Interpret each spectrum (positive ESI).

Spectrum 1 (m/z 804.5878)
184.074: 10 C5H15NO4P+
385.274: 3
392.293: 11 C20H43NO4P+
413.305: 23
414.269: 2
536.313: 2 C29H47NO6P+
663.572: 8 C45H75O3+
748.514: 3
748.621: 44
804.596: 100 C47H83NO7P+ (precursor)
-> Composition C47H83NO7P+; not identified further. Class: Glycerophospholipids. Elutes at 7.5 min.

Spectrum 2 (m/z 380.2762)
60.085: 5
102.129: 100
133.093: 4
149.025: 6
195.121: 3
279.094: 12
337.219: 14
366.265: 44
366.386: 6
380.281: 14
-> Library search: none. Formula candidates: C22H38NO4+ 0.11. Small ions: 102.129 C6H16N+. Elutes at 7.5 min.

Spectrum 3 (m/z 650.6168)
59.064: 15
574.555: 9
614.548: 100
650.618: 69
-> Likely inorganic or metal-containing ion. Elutes at 7.5 min.

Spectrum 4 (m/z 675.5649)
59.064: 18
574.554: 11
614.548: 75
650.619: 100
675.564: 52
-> Likely inorganic or metal-containing ion. Elutes at 7.5 min.

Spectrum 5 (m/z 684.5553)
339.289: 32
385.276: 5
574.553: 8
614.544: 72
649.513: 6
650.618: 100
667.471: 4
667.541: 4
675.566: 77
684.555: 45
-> Composition C43H74NO5+; not identified further. This scan alone may not settle the call. Some main peaks are unassigned, so the spectrum may be mixed. Elutes at 7.5 min.

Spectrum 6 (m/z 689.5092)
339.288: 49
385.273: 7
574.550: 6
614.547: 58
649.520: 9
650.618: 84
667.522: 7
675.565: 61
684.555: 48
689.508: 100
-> Likely inorganic or metal-containing ion. Elutes at 7.5 min.

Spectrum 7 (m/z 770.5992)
294.316: 6 C20H40N+
307.300: 6 C21H39O+
313.274: 100 C19H37O3+
392.293: 41
563.537: 25
704.559: 90
711.531: 5 C39H77NaO7P+
770.599: 37 C42H86NNaO7P+ (precursor)
-> Tentatively the lipid PC O-34:0 (C42H86NO7P, [M+Na]+). This ion alone may not settle the call. Elutes at 7.5 min.

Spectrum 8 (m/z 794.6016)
132.139: 36 C7H18NO+
313.274: 50 C19H37O3+
392.293: 23
563.542: 14 C37H71O3+
653.539: 11
704.557: 88
711.531: 16 C41H76O7P+
735.525: 7
770.598: 87
794.591: 100
-> Likely the lipid PC O-38:5 (C46H84NO7P, [M+H]+). This scan alone may not settle the call. Elutes at 7.5 min.

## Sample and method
Organism or sample type: Mus musculus
Run details: method: QTOF positive mode; time: 1 year old; material: retinal tissue; sex: male
Title: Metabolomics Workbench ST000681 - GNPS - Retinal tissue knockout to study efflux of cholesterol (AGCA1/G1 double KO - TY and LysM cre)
